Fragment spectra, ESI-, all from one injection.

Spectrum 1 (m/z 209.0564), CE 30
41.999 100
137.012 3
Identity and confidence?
Best ion formula, uncertain: C9H9N2O4-. A better scan would help confirm this. It comes off at 46 s.
Peaks:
  41.999 CNO-

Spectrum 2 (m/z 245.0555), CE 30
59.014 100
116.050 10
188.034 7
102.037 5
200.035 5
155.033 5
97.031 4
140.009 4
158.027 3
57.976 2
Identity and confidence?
Best ion formula, uncertain: C12H9N2O4-. It comes off at 46 s.
Peaks:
  59.014 C2H3O2-
  116.050 C8H6N-
  188.034 C10H6NO3- (C2H3NO lost)
  200.035 C11H6NO3- (CH3NO lost)

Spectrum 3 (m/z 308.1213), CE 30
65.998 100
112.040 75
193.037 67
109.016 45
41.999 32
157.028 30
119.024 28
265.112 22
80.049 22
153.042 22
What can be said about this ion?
No annotation. The spectrum may be mixed. It comes off at 47 s.

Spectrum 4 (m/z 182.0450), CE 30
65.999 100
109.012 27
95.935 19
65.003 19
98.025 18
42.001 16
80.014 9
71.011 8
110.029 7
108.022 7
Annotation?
Best ion formula, uncertain: C8H8NO4-. A better scan would help confirm this. It comes off at 47 s.
Peaks:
  65.003 C4HO-
  65.999 C3NO-
  80.014 C4H2NO-
  98.025 C4H4NO2- (C4H4O2 lost)

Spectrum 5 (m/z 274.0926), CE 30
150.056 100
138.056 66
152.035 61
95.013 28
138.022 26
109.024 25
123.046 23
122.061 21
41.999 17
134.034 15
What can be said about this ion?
Best ion formula, uncertain: C11H16NO7-. Another ion of the same compound would help confirm this. It comes off at 47 s.
Peaks:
  41.999 CNO-
  95.013 C5H3O2-
  122.061 C7H8NO-
  123.046 C7H7O2-
  138.056 C7H8NO2-
  150.056 C8H8NO2-
  152.035 C7H6NO3-

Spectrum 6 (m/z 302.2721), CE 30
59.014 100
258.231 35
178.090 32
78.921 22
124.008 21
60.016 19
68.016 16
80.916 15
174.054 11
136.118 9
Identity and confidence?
Small ions: 59.014 C2H3O2-. The spectrum may be mixed. It comes off at 48 s.

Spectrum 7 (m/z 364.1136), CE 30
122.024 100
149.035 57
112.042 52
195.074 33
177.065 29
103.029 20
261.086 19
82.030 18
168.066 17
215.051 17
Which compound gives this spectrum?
Small ions: 112.042 C5H6NO2-, 82.030 C4H4NO-. Tentative formulas, best first: C16H18N3O7- 0.11. It comes off at 48 s.

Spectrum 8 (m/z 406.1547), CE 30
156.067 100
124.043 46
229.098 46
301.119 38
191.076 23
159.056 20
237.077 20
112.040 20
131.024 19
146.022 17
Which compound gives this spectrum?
Small ions: 112.040 C5H6NO2-. The spectrum may be mixed. It comes off at 48 s.

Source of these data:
Mass spectrometer: ABI Sciex 6600 TripleTOF
Preparation in this study: Frozen holobiont ground, extracted with methanol/acetonitrile/water (2:2:1), dried, reconstituted in acetonitrile/water; HILIC (BEH Amide) LC-MS/MS on TripleTOF 6600, IDA, positive and negative modes.
Study design: Two symbiotic corals, the stony coral Galaxea fascicularis and the soft coral Clavularia inflata, were exposed to acute heat stress (33 °C for 72 h) or kept at 27 °C. Whole holobiont metabolomes were compared to identify lineage-specific thermal responses.
Run type: pooled QC
Method: HILIC, negative mode
Sample: chromatography: HILIC; ACQUITY UPLC BEH Amide (100 x 2.1mm,1.7um); sample source: holobiont
Data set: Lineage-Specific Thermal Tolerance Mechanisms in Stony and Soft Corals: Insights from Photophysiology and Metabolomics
